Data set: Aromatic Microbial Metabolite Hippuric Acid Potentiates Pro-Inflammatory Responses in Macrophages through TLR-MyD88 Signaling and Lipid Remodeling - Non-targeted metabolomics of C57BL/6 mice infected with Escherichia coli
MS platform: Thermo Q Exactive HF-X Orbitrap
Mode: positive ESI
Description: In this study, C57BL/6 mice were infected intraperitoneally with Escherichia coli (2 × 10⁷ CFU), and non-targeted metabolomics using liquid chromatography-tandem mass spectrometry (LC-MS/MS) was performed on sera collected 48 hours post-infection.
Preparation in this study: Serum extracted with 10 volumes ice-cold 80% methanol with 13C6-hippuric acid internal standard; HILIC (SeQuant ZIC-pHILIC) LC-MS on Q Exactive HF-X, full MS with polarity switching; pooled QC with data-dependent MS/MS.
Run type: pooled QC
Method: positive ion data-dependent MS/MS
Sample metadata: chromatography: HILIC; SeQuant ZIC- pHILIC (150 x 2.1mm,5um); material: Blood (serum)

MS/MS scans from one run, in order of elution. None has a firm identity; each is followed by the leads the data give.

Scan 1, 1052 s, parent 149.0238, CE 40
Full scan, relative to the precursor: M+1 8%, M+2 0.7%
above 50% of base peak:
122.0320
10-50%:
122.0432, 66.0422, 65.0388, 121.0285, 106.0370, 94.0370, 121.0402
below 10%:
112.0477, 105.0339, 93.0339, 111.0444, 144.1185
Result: Ion formula probably C8H5O3+. Some main peaks are unassigned, so the spectrum may be mixed.

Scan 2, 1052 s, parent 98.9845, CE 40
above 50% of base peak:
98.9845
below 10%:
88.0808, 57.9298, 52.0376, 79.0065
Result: Ion formula probably H4O4P+. Possibly formed in the source.

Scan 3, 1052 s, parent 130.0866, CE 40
above 50% of base peak:
84.0444 [C4H6NO+ (C2H6O lost)]
10-50%:
74.0967 [C4H12N+ (C2O2 lost)], 57.0703 [C4H9+ (C2H3NO2 lost)]
Result: C6H12NO2+; most likely C6H11NO2 as [M+H]+. No structure assigned. The spectrum may be mixed.

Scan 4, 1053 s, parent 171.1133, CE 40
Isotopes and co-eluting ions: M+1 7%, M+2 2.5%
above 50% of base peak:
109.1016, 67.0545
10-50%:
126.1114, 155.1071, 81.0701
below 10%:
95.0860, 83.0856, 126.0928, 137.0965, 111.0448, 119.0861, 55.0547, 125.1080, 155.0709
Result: The ion is C8H15N2O2+.

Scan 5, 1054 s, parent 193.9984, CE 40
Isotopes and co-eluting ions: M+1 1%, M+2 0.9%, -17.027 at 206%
above 50% of base peak:
176.9718 [CH7O6P2+ (NH3 lost)], 158.9612 [CH5O5P2+ (H2O + NH3 lost)]
10-50%:
72.0811, 98.9845, 123.0114
below 10%:
71.0732, 135.0442
Result: Likely Medronic acid, O=P(O)(O)CP(=O)(O)O (CH6O6P2, [M+NH4]+). Likely class: Organic phosphonic acids and derivatives.
Possible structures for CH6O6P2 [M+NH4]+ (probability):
- 0.80 Medronic acid, O=P(O)(O)CP(=O)(O)O
- 0.20 not listed

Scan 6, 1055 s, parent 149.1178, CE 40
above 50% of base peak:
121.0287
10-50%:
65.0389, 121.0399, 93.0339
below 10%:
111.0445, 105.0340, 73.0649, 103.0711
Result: Ion formula probably C7H17O3+. The spectrum may be mixed.

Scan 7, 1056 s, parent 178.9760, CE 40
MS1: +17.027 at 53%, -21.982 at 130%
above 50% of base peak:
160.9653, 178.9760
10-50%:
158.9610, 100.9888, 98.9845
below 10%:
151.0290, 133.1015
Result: Likely inorganic or metal-containing ion.

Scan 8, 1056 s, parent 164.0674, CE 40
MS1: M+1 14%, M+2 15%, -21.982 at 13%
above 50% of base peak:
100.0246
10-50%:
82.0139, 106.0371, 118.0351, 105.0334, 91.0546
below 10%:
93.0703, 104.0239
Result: Likely magnesium adduct ion: MgC6H10N3O+.

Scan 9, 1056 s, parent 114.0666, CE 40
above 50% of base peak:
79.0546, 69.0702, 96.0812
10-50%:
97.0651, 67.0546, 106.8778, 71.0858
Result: Ion formula probably C4H8N3O+. The spectrum may be mixed.

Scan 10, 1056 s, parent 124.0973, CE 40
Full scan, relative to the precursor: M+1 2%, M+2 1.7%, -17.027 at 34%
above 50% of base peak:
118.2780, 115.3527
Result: Ion formula probably C4H14NO3+. Another ion of the same compound would help confirm this.

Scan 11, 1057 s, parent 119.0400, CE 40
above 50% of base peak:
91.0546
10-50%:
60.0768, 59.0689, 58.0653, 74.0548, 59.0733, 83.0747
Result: Small ions: 58.0653 C3H8N+. Formula: undetermined. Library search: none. The spectrum may be mixed.

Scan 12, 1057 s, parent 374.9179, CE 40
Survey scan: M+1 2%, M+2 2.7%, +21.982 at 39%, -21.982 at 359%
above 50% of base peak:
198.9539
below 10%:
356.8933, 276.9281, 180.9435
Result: Likely inorganic or metal-containing ion.

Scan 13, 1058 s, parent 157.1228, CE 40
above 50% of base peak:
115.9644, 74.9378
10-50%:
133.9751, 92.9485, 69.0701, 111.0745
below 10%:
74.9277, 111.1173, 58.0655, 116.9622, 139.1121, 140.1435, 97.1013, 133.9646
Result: Small ions: 139.1121 C9H15O+, 111.1173 C8H15+, 69.0701 C5H9+. Formula: undetermined. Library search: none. The spectrum may be mixed.

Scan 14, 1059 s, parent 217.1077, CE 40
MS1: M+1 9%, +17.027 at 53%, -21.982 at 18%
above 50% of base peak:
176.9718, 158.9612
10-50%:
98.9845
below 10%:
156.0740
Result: The ion is C10H17O5+. Another ion of the same compound would help confirm this. Some main peaks are unassigned, so the spectrum may be mixed.

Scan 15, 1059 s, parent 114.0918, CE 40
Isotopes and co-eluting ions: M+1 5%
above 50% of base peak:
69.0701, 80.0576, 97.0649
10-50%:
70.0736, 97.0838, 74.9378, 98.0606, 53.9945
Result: C6H12NO+; most likely C6H11NO as [M+H]+. No structure assigned. Some main peaks are unassigned, so the spectrum may be mixed.
